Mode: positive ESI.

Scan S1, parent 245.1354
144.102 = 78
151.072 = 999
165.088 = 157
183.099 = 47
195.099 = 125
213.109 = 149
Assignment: Ion formula probably C8H17N6O3+. A better scan would help confirm this. (p = 0.69). tR 33 s.
Assigned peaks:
- 213.109: C7H13N6O2+
- 195.099: C7H11N6O+
- 183.099: C6H11N6O+
- 165.088: C6H9N6+
Chance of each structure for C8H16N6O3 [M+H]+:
- COCNc1nc(NCO)nc(NCOC)n1 25%
- COCN(COC)c1nc(N)nc(NCO)n1 11%
- not listed 64%

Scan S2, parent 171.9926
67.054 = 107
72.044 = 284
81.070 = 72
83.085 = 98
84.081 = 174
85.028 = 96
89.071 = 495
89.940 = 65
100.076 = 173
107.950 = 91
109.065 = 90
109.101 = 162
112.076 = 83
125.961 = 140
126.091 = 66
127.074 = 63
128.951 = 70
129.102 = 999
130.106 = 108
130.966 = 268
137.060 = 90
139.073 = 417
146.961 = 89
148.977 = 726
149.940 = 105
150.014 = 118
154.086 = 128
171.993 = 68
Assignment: Probably not a sample metabolite as such: iron adduct ion, FeC4H8N2O2+. (p = 0.83). tR 33 s.

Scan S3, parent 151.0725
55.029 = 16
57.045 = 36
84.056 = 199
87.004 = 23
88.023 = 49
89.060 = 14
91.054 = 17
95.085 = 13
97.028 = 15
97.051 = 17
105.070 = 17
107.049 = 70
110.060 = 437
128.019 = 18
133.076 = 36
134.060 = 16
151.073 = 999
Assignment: Ion formula probably C7H12NaO2+. Another ion of the same compound would help confirm this. tR 34 s.

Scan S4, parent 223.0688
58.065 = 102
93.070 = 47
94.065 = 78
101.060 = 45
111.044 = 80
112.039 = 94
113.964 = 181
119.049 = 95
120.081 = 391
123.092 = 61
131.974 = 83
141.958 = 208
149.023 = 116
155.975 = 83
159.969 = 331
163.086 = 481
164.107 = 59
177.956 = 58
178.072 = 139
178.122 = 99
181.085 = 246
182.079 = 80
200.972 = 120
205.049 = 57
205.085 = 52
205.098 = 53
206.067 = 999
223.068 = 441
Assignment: Ion formula C8H12N2NaO4+; adduct and structure open. Another ion of the same compound would help confirm this. tR 34 s.

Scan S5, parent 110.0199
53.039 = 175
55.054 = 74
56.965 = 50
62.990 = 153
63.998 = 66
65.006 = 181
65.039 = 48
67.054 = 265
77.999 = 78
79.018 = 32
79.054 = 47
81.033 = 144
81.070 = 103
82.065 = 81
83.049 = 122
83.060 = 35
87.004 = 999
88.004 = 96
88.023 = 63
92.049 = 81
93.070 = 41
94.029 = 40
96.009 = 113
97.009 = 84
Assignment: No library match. Formula: undetermined. tR 34 s.

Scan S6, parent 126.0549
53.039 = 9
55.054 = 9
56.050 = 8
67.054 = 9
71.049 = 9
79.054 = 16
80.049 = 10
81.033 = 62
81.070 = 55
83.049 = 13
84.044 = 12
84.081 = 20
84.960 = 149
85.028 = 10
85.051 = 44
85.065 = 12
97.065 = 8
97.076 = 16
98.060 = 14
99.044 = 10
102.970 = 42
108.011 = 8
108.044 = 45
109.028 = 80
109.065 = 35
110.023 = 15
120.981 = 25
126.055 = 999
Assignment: Ion formula C6H8NO2+; adduct and structure open. tR 34 s.

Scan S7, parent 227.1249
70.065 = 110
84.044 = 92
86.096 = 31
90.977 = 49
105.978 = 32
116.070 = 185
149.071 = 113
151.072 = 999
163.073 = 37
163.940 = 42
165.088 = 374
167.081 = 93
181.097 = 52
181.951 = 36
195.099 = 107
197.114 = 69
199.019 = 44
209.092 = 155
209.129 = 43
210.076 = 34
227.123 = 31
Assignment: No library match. Ranked ion formulas (unconfirmed): C8H15N6O2+, score 0.25. Losses from the precursor: CH4O to 195.099. Fragments with one fitting formula: 167.081 C8H11N2O2+, 70.065 C4H8N+. tR 35 s.

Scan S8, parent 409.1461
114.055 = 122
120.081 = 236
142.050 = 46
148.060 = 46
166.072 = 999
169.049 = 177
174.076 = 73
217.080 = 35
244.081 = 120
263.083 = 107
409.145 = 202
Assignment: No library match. Ranked ion formulas (unconfirmed): C16H21N6O7+, score 0.75. If right, neutral C16H20N6O7, [M+H]+. Under C16H21N6O7+: peaks explained: 244.081 C10H14NO6+, 174.076 C7H12NO4+, 169.049 C8H9O4+, 166.072 C6H8N5O+, 148.060 C5H10NO4+, 142.050 C6H8NO3+, 120.081 C8H10N+, 114.055 C5H8NO2+. tR 35 s.

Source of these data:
Organism or sample type: Alternaria
Acquired on: Q Exactive
Sample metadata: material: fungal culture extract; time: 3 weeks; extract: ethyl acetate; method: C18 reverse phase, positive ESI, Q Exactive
Dataset: Chemical and Genetic Fungal Diversity
Repository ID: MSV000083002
